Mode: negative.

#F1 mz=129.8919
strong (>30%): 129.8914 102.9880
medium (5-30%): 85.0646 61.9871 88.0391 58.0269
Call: Reads as inorganic or metal-containing ion. A better scan would help confirm this. Estimated probability 0.78. The spectrum may be mixed. RT = 298 s Energy setting: 40.

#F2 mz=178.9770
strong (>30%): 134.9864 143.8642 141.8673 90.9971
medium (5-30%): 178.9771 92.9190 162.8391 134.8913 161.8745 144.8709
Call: Reads as inorganic or metal-containing ion. Estimated probability 0.80. RT = 297 s Energy setting: 40.

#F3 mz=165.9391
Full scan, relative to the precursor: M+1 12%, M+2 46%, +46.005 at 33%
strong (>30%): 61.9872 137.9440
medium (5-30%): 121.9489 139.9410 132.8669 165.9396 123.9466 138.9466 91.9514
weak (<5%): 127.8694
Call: Reads as inorganic or metal-containing ion. Estimated probability 0.80. RT = 298 s Energy setting: 40.

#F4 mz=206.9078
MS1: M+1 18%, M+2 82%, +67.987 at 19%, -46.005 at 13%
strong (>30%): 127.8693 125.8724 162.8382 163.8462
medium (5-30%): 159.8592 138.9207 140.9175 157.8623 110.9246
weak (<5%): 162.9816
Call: Reads as inorganic or metal-containing ion. Estimated probability 0.80. RT = 297 s Energy setting: 40.

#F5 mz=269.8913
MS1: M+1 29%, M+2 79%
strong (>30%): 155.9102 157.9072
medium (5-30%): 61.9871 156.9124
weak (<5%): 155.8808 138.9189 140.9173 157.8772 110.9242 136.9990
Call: Reads as inorganic or metal-containing ion. Estimated probability 0.80. RT = 298 s Energy setting: 40.

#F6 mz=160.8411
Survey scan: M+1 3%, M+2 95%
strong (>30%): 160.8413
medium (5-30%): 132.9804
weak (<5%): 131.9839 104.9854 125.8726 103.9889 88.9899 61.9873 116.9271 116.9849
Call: Reads as inorganic or metal-containing ion. Estimated probability 0.80. RT = 298 s Energy setting: 40.

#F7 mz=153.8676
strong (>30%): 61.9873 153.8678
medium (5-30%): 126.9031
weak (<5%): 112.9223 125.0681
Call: Reads as inorganic or metal-containing ion. Estimated probability 0.80. RT = 298 s Energy setting: 40.

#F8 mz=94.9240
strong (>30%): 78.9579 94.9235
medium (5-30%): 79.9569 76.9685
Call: Reads as inorganic or metal-containing ion. A better scan would help confirm this. Estimated probability 0.78. RT = 298 s Energy setting: 40.

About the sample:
Species: Homo sapiens
Acquired on: Thermo Q Exactive HF-X Orbitrap
Genotype: non-targeting control shRNA
Method: negative ion mode
Material: gastric cancer cells
Strain: SNU-668 Erastin-resistant
This injection: treatment: Control; chromatography: Reversed phase; ACQUITY UPLC HSS T3 (100 x 2.1 mm, 1.8 µm)
Title: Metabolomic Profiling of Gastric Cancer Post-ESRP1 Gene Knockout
